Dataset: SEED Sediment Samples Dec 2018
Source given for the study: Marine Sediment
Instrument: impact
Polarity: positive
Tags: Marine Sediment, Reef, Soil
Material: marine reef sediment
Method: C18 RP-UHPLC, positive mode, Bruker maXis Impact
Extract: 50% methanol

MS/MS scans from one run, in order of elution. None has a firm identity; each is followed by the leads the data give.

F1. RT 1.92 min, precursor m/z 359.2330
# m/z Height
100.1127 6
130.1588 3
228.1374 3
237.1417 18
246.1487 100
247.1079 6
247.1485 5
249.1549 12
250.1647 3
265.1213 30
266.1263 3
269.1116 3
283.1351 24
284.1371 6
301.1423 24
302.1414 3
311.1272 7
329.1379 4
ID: Formula candidates: C21H31N2O3+, score 0.09. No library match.

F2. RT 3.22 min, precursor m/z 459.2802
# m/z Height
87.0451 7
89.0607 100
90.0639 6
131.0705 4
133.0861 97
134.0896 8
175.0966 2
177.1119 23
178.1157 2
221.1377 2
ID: Composition C20H43O11+; not identified further. (p = 0.99).
Fragment ions: 177.1119 = C8H17O4+; 133.0861 = C6H13O3+

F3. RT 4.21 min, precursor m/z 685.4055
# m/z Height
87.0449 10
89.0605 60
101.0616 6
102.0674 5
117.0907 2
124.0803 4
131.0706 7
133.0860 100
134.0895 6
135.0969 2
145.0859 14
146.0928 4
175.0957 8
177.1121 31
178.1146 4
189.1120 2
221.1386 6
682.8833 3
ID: Fragments with one fitting formula: 145.0859 C7H13O3+, 133.0860 C6H13O3+, 131.0706 C6H11O3+. No confident formula. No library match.

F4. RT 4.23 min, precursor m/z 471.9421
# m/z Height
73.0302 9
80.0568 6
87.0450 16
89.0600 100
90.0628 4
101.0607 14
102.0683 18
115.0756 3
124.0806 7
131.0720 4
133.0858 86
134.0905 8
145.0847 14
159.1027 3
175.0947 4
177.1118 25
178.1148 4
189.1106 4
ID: Fragments with one fitting formula: 133.0858 C6H13O3+, 89.0600 C4H9O2+. No confident formula. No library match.

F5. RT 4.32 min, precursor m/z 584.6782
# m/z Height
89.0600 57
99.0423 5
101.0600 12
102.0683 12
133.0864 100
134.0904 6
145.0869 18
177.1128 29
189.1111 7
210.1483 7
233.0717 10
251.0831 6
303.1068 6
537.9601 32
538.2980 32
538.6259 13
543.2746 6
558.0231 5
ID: Fragments with one fitting formula: 101.0600 C5H9O2+, 89.0600 C4H9O2+. No confident formula. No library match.

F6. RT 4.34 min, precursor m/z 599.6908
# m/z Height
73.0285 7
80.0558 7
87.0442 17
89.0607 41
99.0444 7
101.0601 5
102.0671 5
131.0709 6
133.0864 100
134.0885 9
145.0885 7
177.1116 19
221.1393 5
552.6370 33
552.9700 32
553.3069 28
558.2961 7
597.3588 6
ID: Fragments with one fitting formula: 101.0601 C5H9O2+, 99.0444 C5H7O2+, 87.0442 C4H7O2+, 73.0285 C3H5O2+. No confident formula. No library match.

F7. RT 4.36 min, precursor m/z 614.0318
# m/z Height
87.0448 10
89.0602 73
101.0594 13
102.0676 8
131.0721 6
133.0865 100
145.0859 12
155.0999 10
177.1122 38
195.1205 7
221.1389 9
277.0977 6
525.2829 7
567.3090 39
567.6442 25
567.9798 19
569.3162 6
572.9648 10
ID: Fragments with one fitting formula: 145.0859 C7H13O3+, 101.0594 C5H9O2+, 89.0602 C4H9O2+. No confident formula. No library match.

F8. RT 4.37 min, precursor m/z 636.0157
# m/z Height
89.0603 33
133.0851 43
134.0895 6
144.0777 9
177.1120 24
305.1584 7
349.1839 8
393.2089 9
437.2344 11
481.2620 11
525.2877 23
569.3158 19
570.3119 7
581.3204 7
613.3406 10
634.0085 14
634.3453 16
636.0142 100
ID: No confident formula. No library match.

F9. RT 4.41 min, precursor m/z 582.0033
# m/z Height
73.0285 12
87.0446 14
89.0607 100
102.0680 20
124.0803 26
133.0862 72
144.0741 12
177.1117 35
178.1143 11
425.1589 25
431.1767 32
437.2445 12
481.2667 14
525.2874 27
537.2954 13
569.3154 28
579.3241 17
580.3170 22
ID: Fragments with one fitting formula: 133.0862 C6H13O3+, 73.0285 C3H5O2+. No confident formula. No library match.

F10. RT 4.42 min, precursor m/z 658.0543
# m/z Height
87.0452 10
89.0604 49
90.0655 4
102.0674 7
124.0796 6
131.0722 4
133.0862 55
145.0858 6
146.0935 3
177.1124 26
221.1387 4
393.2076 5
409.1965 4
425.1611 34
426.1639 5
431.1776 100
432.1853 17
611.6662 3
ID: Fragments with one fitting formula: 145.0858 C7H13O3+, 133.0862 C6H13O3+. No confident formula. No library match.

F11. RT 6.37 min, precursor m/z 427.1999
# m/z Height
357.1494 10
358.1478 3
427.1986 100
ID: Ion C25H28N2NaO3+, likely [M+Na]+ of C25H28N2O3; structure open. Another ion of the same compound would help confirm this. (p = 0.80).
Fragment ions: 427.1986 = C25H28N2NaO3+ (precursor); 357.1494 = C24H21O3+ (loss of CH7N2Na)

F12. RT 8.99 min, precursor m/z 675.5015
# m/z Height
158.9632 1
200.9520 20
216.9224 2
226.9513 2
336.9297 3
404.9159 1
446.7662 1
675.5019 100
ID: Likely inorganic or metal-containing ion. (p = 0.80)

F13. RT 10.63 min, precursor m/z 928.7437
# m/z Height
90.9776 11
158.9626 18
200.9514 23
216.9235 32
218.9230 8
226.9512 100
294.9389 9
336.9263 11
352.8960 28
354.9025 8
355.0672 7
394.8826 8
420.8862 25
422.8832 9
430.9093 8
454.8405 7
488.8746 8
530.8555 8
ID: Likely salt cluster ion: C12O12ClF18Na6K2+. (p = 0.51)
